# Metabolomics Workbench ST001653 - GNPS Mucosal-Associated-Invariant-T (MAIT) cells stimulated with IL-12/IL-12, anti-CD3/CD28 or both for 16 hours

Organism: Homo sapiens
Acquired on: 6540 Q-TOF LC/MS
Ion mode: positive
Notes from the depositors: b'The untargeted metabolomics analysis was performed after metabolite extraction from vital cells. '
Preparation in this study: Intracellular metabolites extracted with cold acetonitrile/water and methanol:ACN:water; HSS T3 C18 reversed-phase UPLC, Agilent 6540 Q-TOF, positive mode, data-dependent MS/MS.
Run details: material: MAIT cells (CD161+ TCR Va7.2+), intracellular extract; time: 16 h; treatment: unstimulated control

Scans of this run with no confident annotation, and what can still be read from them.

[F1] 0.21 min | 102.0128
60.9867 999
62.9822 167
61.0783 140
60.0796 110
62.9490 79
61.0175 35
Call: Likely inorganic or metal-containing ion. This scan alone may not settle the call.

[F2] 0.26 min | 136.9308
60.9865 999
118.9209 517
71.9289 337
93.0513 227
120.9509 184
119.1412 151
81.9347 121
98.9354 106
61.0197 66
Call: Likely inorganic or metal-containing ion.

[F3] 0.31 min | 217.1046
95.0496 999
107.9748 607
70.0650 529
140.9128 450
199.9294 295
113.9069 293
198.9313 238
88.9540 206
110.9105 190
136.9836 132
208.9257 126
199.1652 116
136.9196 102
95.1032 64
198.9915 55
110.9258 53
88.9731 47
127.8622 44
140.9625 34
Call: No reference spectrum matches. No confident formula. Fragments with one fitting formula: 70.0650 C4H8N+.

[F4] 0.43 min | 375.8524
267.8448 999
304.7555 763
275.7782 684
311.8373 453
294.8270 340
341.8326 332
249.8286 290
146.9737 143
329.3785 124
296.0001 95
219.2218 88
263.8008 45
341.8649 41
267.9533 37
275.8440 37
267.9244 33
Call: Likely inorganic or metal-containing ion.

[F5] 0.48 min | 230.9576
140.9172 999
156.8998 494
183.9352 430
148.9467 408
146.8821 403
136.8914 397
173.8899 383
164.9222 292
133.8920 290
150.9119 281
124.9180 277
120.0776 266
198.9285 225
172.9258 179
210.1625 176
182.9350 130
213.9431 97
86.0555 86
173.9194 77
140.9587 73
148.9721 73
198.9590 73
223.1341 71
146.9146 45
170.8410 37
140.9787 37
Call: Likely inorganic or metal-containing ion.

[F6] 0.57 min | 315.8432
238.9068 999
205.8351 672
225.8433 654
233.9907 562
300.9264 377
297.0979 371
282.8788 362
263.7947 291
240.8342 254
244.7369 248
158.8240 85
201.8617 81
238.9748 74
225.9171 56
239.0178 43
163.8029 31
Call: Likely inorganic or metal-containing ion.

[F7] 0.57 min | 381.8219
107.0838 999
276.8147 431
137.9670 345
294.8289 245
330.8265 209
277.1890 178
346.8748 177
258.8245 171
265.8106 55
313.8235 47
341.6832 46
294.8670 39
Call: Likely inorganic or metal-containing ion.

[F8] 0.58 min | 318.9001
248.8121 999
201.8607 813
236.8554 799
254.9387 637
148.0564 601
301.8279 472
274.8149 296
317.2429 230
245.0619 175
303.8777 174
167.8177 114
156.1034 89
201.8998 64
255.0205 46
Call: Likely inorganic or metal-containing ion.

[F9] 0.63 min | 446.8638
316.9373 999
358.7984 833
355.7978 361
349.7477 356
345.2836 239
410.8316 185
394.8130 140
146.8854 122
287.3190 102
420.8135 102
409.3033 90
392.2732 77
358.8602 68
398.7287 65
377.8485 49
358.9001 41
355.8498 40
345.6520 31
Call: Likely inorganic or metal-containing ion.

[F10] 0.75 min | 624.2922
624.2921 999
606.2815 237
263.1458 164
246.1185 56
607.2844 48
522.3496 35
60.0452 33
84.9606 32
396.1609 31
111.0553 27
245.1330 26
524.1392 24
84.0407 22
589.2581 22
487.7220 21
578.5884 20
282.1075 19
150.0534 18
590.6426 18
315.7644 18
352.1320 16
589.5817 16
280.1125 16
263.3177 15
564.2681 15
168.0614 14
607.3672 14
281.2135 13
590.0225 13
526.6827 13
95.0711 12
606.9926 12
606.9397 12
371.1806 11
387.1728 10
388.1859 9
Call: Best ion formula, uncertain: C34H38N7O5+.
Chance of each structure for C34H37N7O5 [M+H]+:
  Cn1cc(-c2ccnc(-n3ccn4c5c(cc4c3=O)CC(C)(C)C5)c2CO)cc(Nc2ccc(N3CCOCC3(C)O)cn2)c1=O (0.18)
  Cn1nc(-c2cccc(N3CCc4cc(C(C)(C)C)ncc4C3=O)c2CO)cc(Nc2ccc(C(=O)N3CCOCC3)cn2)c1=O (0.08)
  something else (0.74)
Peaks:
  60.0452 C2H6NO+
  111.0553 C5H7N2O+
  168.0614 C3H10N3O5+
  245.1330 C19H17+
  246.1185 C8H16N5O4+
  263.1458 C8H19N6O4+
  280.1125 C21H14N+
  352.1320 C24H18NO2+
  387.1728 C29H23O+
  564.2681 C32H34N7O3+
  606.2815 C34H36N7O4+
  624.2921 precursor

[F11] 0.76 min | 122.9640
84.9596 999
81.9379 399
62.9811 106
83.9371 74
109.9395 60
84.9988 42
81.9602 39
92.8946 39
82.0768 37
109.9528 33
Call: Likely inorganic or metal-containing ion.

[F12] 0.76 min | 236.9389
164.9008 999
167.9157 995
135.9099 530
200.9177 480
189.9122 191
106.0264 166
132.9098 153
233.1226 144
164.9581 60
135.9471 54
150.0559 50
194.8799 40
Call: Likely inorganic or metal-containing ion.

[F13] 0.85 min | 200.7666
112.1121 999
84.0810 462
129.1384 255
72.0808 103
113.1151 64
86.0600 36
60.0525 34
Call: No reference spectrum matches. No confident formula.

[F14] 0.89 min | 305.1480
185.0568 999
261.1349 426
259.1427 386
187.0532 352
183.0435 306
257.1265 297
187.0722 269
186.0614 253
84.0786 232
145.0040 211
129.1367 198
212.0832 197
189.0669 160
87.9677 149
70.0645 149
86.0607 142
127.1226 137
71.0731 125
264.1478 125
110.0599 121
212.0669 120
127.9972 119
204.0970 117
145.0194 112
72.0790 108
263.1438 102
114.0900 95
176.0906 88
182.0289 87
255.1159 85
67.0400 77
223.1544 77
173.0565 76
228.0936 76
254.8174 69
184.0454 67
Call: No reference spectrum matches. No confident formula. Losses from the precursor: CH2O2 to 259.1427. Fragments with one fitting formula: 127.1226 C7H15N2+, 86.0607 C4H8NO+, 70.0645 C4H8N+.

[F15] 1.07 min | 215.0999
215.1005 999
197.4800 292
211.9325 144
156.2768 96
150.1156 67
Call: The ion is C7H16N2NaO4+. Another ion of the same compound would help confirm this.

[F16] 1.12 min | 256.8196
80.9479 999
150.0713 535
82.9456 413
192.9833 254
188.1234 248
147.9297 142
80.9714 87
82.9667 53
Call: Likely inorganic or metal-containing ion.
